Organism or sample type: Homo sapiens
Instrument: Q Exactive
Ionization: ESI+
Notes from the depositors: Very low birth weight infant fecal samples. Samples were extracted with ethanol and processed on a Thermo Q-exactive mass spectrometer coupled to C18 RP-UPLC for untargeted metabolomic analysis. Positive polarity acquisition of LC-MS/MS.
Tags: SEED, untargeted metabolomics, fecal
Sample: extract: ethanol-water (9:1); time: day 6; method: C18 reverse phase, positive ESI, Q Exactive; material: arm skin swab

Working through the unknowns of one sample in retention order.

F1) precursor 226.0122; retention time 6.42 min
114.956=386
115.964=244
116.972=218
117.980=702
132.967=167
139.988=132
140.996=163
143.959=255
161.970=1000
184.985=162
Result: Reads as inorganic or metal-containing ion.

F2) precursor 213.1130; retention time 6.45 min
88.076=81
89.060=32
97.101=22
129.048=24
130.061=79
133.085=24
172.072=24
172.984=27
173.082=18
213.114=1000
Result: Best ion formula, uncertain: C12H13N4+. Another ion of the same compound would help confirm this.

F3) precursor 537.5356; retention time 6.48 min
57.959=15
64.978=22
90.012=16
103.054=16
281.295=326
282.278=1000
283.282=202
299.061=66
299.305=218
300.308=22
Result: Tentatively N-[2-(hexadecanoylamino)ethyl]hexadecanamide, CCCCCCCCCCCCCCCC(=O)NCCNC(=O)CCCCCCCCCCCCCCC or a related isomer (C34H68N2O2, [M+H]+).
Chance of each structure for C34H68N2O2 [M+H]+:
  N-[2-(hexadecanoylamino)ethyl]hexadecanamide, CCCCCCCCCCCCCCCC(=O)NCCNC(=O)CCCCCCCCCCCCCCC (68%)
  none of these (32%)
Peak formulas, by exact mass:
  281.295: C18H37N2+
  282.278: C18H36NO+
  299.305: C18H39N2O+
